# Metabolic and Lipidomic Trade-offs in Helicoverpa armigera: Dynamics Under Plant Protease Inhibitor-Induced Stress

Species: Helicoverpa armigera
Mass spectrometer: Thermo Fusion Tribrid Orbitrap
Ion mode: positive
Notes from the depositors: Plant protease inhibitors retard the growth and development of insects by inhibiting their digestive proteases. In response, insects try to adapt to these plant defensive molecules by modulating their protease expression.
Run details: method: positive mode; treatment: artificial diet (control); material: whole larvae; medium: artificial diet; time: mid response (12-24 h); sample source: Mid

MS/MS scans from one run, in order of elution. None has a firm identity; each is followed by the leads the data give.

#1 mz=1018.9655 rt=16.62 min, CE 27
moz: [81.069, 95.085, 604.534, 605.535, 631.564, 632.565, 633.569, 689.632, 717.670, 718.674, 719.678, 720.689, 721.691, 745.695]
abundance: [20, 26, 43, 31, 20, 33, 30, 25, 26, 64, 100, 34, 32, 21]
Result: Ion formula C65H126NO6+; adduct and structure open. Class: Glycerolipids. The selected precursor is its M+2 isotope peak. Estimated probability 0.91.

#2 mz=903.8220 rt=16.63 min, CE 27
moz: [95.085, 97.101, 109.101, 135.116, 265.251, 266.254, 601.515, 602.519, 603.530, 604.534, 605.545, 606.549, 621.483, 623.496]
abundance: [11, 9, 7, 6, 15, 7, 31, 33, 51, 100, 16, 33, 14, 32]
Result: Ion formula C57H108NO6+; adduct and structure open. The selected precursor is its M+1 isotope peak.

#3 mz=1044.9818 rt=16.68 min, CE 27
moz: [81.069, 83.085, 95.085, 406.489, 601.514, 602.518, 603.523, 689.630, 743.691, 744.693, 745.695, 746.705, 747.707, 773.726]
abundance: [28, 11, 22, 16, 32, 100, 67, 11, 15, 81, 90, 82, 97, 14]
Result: Ion formula C67H128NO6+; adduct and structure open. Class: Glycerolipids. The selected precursor is its M+2 isotope peak. Estimated probability 0.94.
